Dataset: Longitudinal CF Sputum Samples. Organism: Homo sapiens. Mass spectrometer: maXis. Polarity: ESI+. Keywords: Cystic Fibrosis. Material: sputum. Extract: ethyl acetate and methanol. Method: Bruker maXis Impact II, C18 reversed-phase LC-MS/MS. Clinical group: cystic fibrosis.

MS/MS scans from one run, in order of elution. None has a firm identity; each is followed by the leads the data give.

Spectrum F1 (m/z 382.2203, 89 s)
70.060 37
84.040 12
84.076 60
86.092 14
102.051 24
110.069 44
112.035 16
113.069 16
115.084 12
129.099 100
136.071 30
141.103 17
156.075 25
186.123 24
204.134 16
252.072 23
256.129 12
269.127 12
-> Low-mass fragments fit 141.103 C7H13N2O+. No confident formula. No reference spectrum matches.

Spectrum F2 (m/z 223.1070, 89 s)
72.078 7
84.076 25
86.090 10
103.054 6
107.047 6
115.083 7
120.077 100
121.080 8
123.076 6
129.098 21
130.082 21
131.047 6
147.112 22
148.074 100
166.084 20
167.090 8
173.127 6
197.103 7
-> Composition C11H15N2O3+; not identified further. This scan alone may not settle the call. Some main peaks are unassigned, so the spectrum may be mixed.

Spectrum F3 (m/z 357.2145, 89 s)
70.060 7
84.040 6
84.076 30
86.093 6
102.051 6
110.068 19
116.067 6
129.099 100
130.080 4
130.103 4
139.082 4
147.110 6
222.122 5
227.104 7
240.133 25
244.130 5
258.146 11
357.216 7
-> Best ion formula, uncertain: C16H29N4O5+. This scan alone may not settle the call.

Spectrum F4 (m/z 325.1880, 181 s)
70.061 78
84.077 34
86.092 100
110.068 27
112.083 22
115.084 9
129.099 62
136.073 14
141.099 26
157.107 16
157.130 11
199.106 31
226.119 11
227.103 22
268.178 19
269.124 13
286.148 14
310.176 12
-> Precursor loses C4H8 to 269.124. No confident formula. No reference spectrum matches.

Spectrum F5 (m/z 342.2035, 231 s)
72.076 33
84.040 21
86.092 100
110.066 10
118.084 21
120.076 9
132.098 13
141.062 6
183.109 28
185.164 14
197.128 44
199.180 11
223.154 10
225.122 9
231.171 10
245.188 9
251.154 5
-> Composition C16H28N3O5+; not identified further. This ion alone may not settle the call. Some main peaks are unassigned, so the spectrum may be mixed.

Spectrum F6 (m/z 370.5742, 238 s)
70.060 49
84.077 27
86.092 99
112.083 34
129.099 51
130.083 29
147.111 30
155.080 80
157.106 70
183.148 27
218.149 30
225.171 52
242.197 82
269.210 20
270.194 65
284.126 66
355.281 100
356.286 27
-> No confident formula. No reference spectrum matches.

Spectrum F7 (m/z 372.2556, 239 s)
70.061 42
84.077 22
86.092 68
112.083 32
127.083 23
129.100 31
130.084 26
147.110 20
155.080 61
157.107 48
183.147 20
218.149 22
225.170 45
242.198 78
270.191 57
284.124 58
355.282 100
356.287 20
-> No confident formula. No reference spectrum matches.

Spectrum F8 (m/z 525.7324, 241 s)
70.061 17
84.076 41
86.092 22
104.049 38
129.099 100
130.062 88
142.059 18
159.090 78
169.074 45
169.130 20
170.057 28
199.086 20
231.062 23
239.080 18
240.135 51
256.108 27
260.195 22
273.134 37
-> Low-mass fragments fit 104.049 C7H6N+. No confident formula. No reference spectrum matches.

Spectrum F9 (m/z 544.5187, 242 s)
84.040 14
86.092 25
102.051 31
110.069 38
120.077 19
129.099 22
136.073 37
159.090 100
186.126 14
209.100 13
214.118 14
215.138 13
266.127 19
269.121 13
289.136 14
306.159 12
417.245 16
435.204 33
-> No confident formula. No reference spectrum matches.

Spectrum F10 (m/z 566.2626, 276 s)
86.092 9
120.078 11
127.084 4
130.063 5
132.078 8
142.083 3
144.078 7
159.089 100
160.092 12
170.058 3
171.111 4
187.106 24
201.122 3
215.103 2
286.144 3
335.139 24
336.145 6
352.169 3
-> C29H36N5O7+; most likely C29H35N5O7 as [M+H]+. No structure assigned.

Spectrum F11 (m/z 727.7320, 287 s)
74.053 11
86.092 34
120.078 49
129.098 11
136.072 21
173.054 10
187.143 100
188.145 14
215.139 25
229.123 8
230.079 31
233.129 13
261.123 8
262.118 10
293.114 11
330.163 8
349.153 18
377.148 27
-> Low-mass fragments fit 173.054 C6H9N2O4+. No confident formula. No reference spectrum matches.

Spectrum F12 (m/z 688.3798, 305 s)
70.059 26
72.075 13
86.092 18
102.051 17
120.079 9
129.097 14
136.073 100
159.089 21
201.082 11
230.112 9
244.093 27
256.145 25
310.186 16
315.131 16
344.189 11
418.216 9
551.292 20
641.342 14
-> Candidate ion formulas, none certain: C32H60NNaO11P+, score 0.22. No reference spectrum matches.

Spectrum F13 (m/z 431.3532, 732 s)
137.057 8
137.094 10
149.095 14 C10H13O+
163.110 7
165.090 100 C10H13O2+
166.094 8
167.067 9
173.133 7
175.109 7
177.089 18
191.104 23
192.110 7
205.119 19
219.138 13 C14H19O2+
233.152 11 C15H21O2+ loss of C13H26O
255.125 8
429.376 8
431.351 13 precursor
-> Best ion formula, uncertain: C28H47O3+. This scan alone may not settle the call. Estimated probability 0.77.
